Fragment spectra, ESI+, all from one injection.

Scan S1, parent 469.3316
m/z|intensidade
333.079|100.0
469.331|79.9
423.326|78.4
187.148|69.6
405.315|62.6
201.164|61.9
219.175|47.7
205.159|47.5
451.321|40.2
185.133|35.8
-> The ion is C30H45O4+. (p = 1.00). RT = 5.1 min.
Assigned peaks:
469.331 = precursor
451.321 = C30H43O3+ loss of H2O
423.326 = C29H43O2+ loss of CH2O2
405.315 = C29H41O+ loss of CH2O2 + H2O
219.175 = C15H23O+
205.159 = C14H21O+
201.164 = C15H21+
187.148 = C14H19+
185.133 = C14H17+

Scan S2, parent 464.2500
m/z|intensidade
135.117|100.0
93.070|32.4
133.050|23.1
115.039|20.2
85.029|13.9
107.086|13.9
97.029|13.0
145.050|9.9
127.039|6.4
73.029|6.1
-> Tentatively CC1(C)C2C=C(COC3OC(COC4OCC(O)(CO)C4O)C(O)C(O)C3O)CC1C2 or a related isomer (C21H34O10, [M+NH4]+). Likely class: Prenol lipids. (p = 0.51). RT = 5.1 min.
Assigned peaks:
145.050 = C6H9O4+
135.117 = C10H15+
133.050 = C5H9O4+
127.039 = C6H7O3+
115.039 = C5H7O3+
107.086 = C8H11+
97.029 = C5H5O2+
93.070 = C7H9+
85.029 = C4H5O2+
73.029 = C3H5O2+
Candidates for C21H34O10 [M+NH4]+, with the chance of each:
CC1(C)C2CC=C(COC3OC(COC4OCC(O)(CO)C4O)C(O)C(O)C3O)C1C2 7%
CC1(C)C2CC=C(COC3OC(COC4OC(CO)C(O)C4O)C(O)C(O)C3O)C1C2 6%
CC1(C)C2C=C(COC3OC(COC4OCC(O)(CO)C4O)C(O)C(O)C3O)CC1C2 6%
CC1(C)C2CC=C(COC3OC(COC4OCC(O)C(O)C4O)C(O)C(O)C3O)C1C2 5%
none of these 76%

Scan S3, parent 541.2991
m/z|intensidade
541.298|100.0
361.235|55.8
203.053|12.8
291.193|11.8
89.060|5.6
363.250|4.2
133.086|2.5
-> C26H46NaO10+; most likely C26H46O10 as [M+Na]+. No structure assigned. A better scan would help confirm this. (p = 0.71). RT = 5.1 min.
Assigned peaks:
541.298 = precursor
363.250 = C20H36NaO4+ loss of C6H10O6
361.235 = C20H34NaO4+ loss of C6H12O6
291.193 = C16H28NaO3+
203.053 = C6H12NaO6+
133.086 = C6H13O3+
89.060 = C4H9O2+

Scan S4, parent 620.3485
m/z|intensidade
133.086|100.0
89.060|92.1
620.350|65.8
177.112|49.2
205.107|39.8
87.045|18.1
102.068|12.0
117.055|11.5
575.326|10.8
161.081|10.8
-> Mass differences fit CH3NO to 575.326. Small ions: 133.086 C6H13O3+, 117.055 C5H9O3+, 89.060 C4H9O2+, 87.045 C4H7O2+. Often a marker: 133.086 (polyethylene glycol unit), 89.060 (polyethylene glycol unit); isomers are possible. No formula scored well. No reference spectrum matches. RT = 5.2 min

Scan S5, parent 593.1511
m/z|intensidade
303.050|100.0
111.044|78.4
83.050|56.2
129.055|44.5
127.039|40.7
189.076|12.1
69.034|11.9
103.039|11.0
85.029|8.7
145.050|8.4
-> [M+H]+ of C27H28O15; probably CC1OC(Oc2c(-c3ccc(O)c(O)c3)oc3cc(O)cc(O)c3c2=O)C(O)C(O)C1OC(=O)CC(C)(O)CC(=O)O or a near isomer. (p = 0.78). RT = 5.2 min.
Assigned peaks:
303.050 = C15H11O7+
189.076 = C8H13O5+
145.050 = C6H9O4+
129.055 = C6H9O3+
127.039 = C6H7O3+
111.044 = C6H7O2+
103.039 = C4H7O3+
85.029 = C4H5O2+
83.050 = C5H7O+
69.034 = C4H5O+
Candidates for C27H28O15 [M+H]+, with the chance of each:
CC1OC(Oc2c(-c3ccc(O)c(O)c3)oc3cc(O)cc(O)c3c2=O)C(O)C(O)C1OC(=O)CC(C)(O)CC(=O)O 18%
none of these 82%

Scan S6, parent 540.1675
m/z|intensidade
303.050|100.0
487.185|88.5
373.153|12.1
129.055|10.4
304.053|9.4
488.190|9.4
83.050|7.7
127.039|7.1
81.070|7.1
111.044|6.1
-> Small ions: 129.055 C6H9O3+, 127.039 C6H7O3+, 111.044 C6H7O2+, 83.050 C5H7O+, 81.070 C6H9+. No formula scored well. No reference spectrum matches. RT = 5.2 min

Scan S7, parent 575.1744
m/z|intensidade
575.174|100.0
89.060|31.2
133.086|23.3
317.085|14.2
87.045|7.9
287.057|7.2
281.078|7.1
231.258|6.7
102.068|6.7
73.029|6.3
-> Ion formula probably C26H32NaO13+. (p = 0.80). RT = 5.3 min.
Assigned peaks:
575.174 = precursor
281.078 = C15H14NaO4+
133.086 = C6H13O3+
89.060 = C4H9O2+
87.045 = C4H7O2+
73.029 = C3H5O2+

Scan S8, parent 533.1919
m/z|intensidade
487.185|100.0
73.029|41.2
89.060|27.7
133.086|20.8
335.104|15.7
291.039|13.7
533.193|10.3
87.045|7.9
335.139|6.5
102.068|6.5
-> Mass differences fit CH2O2 to 487.185. Candidate ion formulas, none certain: C29H29N2O8+ (score 0.73, explains 76%). The first would be C29H28N2O8 as [M+H]+. Under C29H29N2O8+: main product ions: 487.185 C28H27N2O6+, 335.139 C20H19N2O3+, 335.104 C19H15N2O4+, 87.045 C4H7O2+, 73.029 C3H5O2+. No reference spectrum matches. RT = 5.4 min

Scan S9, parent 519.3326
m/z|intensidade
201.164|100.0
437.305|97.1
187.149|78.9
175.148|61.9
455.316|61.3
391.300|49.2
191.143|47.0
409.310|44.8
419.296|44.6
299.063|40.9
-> [M+H]+ of C30H46O7; probably CC1(C)CCC2(C(=O)O)CCC3(C)C(=CCC4C5(C)CC(O)C(O)C(C)(C(=O)O)C5CCC43C)C2C1O or a near isomer. Likely class: Prenol lipids. (p = 0.71). RT = 5.5 min.
Assigned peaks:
455.316 = C29H43O4+ loss of CH2O2 + H2O
437.305 = C29H41O3+ loss of CH6O4
419.296 = C29H39O2+ loss of CH8O5
409.310 = C28H41O2+ loss of C2H6O5
391.300 = C28H39O+ loss of C2H8O6
201.164 = C15H21+
191.143 = C13H19O+
187.149 = C14H19+
175.148 = C13H19+

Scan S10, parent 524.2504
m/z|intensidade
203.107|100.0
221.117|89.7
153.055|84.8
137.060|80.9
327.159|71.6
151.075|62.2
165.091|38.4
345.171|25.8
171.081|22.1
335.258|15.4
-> Tentatively COc1cc(C2OC(c3ccc(OC4OC(CO)C(O)C(O)C4O)c(OC)c3)C(C)C2C)ccc1O or a related isomer (C26H34O10, [M+NH4]+). (p = 0.51). RT = 5.8 min.
Assigned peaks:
345.171 = C20H25O5+ loss of C6H13NO5
335.258 = C21H35O3+ loss of C5H3NO7
327.159 = C20H23O4+ loss of C6H15NO6
221.117 = C13H17O3+
203.107 = C13H15O2+
171.081 = C12H11O+
165.091 = C10H13O2+
153.055 = C8H9O3+
151.075 = C9H11O2+
137.060 = C8H9O2+
Candidates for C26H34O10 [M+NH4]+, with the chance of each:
COc1cc(C2OC(c3ccc(OC4OC(CO)C(O)C(O)C4O)c(OC)c3)C(C)C2C)ccc1O 34%
none of these 66%

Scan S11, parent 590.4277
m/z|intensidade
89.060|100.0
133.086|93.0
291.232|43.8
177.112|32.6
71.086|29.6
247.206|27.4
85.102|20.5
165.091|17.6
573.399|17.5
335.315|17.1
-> Tentatively CCCCCCCCCc1ccc(OCCOCCOCCOCCOCCOCCOCCOCCO)cc1 or a related isomer (C31H56O9, [M+NH4]+). (p = 0.52). RT = 6.9 min.
Assigned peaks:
573.399 = C31H57O9+ loss of NH3
291.232 = C19H31O2+
247.206 = C17H27O+
165.091 = C10H13O2+
85.102 = C6H13+
71.086 = C5H11+
Candidates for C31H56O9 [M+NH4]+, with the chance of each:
CCCCCCCCCc1ccc(OCCOCCOCCOCCOCCOCCOCCOCCO)cc1 30%
CCCCCCC(C)(C)c1ccc(OCCOCCOCCOCCOCCOCCOCCOCCO)cc1 20%
none of these 50%

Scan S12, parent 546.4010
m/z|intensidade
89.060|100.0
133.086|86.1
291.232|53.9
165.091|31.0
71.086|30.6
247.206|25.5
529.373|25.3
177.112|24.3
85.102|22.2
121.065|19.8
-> Tentatively CCCCCCCCCc1ccc(OCCOCCOCCOCCOCCOCCOCCO)cc1 or a related isomer (C29H52O8, [M+NH4]+). (p = 0.52). RT = 7.3 min.
Assigned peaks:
529.373 = C29H53O8+ loss of NH3
291.232 = C19H31O2+
247.206 = C17H27O+
165.091 = C10H13O2+
121.065 = C8H9O+
85.102 = C6H13+
71.086 = C5H11+
Candidates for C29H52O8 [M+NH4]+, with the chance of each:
CCCCCCCCCc1ccc(OCCOCCOCCOCCOCCOCCOCCO)cc1 22%
CCCCCCC(C)(C)c1ccc(OCCOCCOCCOCCOCCOCCOCCO)cc1 18%
none of these 60%

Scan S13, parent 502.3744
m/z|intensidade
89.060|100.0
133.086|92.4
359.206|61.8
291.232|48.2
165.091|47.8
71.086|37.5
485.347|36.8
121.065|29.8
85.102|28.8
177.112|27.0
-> Tentatively CCCCCCCCCc1ccc(OCCOCCOCCOCCOCCOCCO)cc1 or a related isomer (C27H48O7, [M+NH4]+). (p = 0.51). RT = 7.3 min.
Assigned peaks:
485.347 = C27H49O7+ loss of NH3
359.206 = C18H31O7+ loss of C9H21N
165.091 = C10H13O2+
121.065 = C8H9O+
85.102 = C6H13+
71.086 = C5H11+
Candidates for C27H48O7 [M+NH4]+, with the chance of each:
CCCCCCC(C)(C)c1ccc(OCCOCCOCCOCCOCCOCCO)cc1 21%
CCCCCCCCCc1ccc(OCCOCCOCCOCCOCCOCCO)cc1 14%
none of these 65%

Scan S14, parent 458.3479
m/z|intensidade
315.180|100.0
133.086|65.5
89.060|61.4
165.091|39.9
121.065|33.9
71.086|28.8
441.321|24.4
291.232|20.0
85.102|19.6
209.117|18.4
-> Tentatively CCCCCCCCCc1ccc(OCCOCCOCCOCCOCCO)cc1 or a related isomer (C25H44O6, [M+NH4]+). (p = 0.51). RT = 7.3 min.
Assigned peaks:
441.321 = C25H45O6+ loss of NH3
315.180 = C16H27O6+ loss of C9H21N
209.117 = C12H17O3+
165.091 = C10H13O2+
121.065 = C8H9O+
85.102 = C6H13+
71.086 = C5H11+
Candidates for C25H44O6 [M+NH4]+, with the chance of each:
CCCCCCC(C)(C)c1ccc(OCCOCCOCCOCCOCCO)cc1 28%
CCCCCCCCCc1ccc(OCCOCCOCCOCCOCCO)cc1 14%
none of these 58%

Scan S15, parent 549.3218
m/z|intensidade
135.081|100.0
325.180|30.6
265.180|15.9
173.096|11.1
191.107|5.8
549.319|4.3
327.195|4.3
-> Ion formula probably C34H45O6+. (p = 0.54). RT = 7.4 min.
Assigned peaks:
549.319 = precursor
327.195 = C21H27O3+
325.180 = C21H25O3+
265.180 = C16H25O3+
191.107 = C12H15O2+
173.096 = C12H13O+
135.081 = C9H11O+

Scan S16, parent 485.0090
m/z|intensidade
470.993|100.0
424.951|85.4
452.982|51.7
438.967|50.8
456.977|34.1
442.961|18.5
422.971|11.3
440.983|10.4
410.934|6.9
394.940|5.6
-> Likely inorganic or metal-containing ion. (p = 0.80). RT = 7.4 min

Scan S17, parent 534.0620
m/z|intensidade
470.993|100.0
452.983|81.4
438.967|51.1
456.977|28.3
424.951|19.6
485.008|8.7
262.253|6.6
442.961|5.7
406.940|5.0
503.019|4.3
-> Likely inorganic or metal-containing ion. (p = 0.80). RT = 7.5 min

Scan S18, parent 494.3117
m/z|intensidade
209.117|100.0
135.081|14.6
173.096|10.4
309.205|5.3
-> Likely CCCCOCCOCC(O)COc1ccc(C(C)(C)c2ccc(OCC(O)CO)cc2)cc1 (C27H40O7, [M+NH4]+). (p = 0.78). RT = 7.5 min.
Assigned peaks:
309.205 = C18H29O4+ loss of C9H15NO3
209.117 = C12H17O3+
173.096 = C12H13O+
135.081 = C9H11O+
Candidates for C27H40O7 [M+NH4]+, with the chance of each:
CCCCOCCOCC(O)COc1ccc(C(C)(C)c2ccc(OCC(O)CO)cc2)cc1 78%
none of these 22%

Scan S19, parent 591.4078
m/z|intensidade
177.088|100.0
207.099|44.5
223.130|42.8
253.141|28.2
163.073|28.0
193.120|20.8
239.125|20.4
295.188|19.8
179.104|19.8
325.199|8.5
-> Candidate ion formulas, none certain: C29H60NaO10+ (score 0.12, explains 95%). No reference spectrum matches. RT = 7.5 min

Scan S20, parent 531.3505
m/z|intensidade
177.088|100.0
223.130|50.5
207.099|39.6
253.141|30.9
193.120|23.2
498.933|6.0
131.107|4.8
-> Candidate ion formulas, none certain: C26H52NaO9+ (score 0.33, explains 92%). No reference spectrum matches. RT = 7.5 min

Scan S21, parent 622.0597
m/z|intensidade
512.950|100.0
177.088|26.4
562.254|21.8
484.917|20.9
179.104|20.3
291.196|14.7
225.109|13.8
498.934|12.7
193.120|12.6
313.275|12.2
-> No formula scored well. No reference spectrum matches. RT = 7.6 min

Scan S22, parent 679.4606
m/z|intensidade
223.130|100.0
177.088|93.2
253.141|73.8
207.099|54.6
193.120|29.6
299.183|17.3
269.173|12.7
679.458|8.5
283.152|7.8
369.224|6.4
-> [M+Na]+ of C33H68O12; best candidate, uncertain: PPG (11), CC(O)COC(C)COC(C)COC(C)COC(C)COC(C)COC(C)COC(C)COC(C)COC(C)COC(C)CO. Another ion of the same compound would help confirm this. (p = 0.69). RT = 7.6 min.
Assigned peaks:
679.458 = precursor
299.183 = C14H28NaO5+
269.173 = C13H26NaO4+

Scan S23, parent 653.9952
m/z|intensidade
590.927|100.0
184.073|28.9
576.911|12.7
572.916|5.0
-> Likely inorganic or metal-containing ion. (p = 0.80). RT = 7.7 min

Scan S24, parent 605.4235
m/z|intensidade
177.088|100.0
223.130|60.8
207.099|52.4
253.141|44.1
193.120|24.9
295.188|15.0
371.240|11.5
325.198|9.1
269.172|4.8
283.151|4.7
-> [M+Na]+ of C30H62O10; probably Polidocanol, CCCCCCCCCCCCOCCOCCOCCOCCOCCOCCOCCOCCOCCO or a near isomer. Another ion of the same compound would help confirm this. (p = 0.73). RT = 7.7 min.
Assigned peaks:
371.240 = C18H36NaO6+
269.172 = C13H26NaO4+

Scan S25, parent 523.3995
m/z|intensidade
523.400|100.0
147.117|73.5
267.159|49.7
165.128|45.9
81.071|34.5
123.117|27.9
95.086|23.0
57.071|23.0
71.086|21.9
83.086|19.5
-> Ion formula probably C31H55O6+. A better scan would help confirm this. (p = 0.88). RT = 7.8 min.
Assigned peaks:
523.400 = precursor
267.159 = C15H23O4+
165.128 = C11H17O+
147.117 = C11H15+
123.117 = C9H15+
95.086 = C7H11+
83.086 = C6H11+
81.071 = C6H9+
71.086 = C5H11+
57.071 = C4H9+

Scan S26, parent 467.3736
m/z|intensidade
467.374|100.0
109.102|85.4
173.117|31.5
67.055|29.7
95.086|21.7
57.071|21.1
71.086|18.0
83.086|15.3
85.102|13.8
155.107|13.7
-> Ion formula probably C28H51O5+. (p = 0.81). RT = 7.8 min.
Assigned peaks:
467.374 = precursor
173.117 = C9H17O3+
155.107 = C9H15O2+
109.102 = C8H13+
95.086 = C7H11+
85.102 = C6H13+
83.086 = C6H11+
71.086 = C5H11+
67.055 = C5H7+
57.071 = C4H9+

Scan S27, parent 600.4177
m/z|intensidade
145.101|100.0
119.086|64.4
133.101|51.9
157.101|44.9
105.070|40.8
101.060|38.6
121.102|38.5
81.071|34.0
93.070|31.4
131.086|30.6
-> Small ions: 157.101 C12H13+, 145.101 C11H13+, 133.101 C10H13+, 131.086 C10H11+, 121.102 C9H13+, 119.086 C9H11+, 105.070 C8H9+, 101.060 C5H9O2+, 93.070 C7H9+, 81.071 C6H9+. Candidate ion formulas, none certain: C36H59NO4P+ (score 0.23, explains 100%). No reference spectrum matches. RT = 7.8 min

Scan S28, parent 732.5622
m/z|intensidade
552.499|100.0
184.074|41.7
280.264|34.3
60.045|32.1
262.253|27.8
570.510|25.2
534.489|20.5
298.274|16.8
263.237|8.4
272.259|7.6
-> Mass differences fit C6H10O5 to 570.510, C6H12O6 to 552.499. Small ions: 60.045 C2H6NO+. No formula scored well. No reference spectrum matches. RT = 7.8 min

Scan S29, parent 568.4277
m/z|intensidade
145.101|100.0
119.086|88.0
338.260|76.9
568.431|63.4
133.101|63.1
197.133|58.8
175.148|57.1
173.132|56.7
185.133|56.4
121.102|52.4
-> Small ions: 173.132 C13H17+, 145.101 C11H13+, 133.101 C10H13+, 121.102 C9H13+, 119.086 C9H11+. Candidate ion formulas, none certain: C36H59NO2P+ (score 0.14, explains 100%). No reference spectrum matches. RT = 7.9 min

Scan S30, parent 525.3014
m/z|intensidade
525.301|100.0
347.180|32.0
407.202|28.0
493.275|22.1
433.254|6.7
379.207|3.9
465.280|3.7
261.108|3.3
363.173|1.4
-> Mass differences fit CH4O to 493.275, C2H4O2 to 465.280. Candidate ion formulas, none certain: C23H45N2O11+ (score 0.38, explains 89%); C35H41O4+ (score 0.13, explains 90%). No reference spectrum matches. RT = 7.9 min

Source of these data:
Organism: Quercus velutina
MS platform: Orbitrap Fusion
Material: stem
Setting: botanical garden, adult live plants
Dataset: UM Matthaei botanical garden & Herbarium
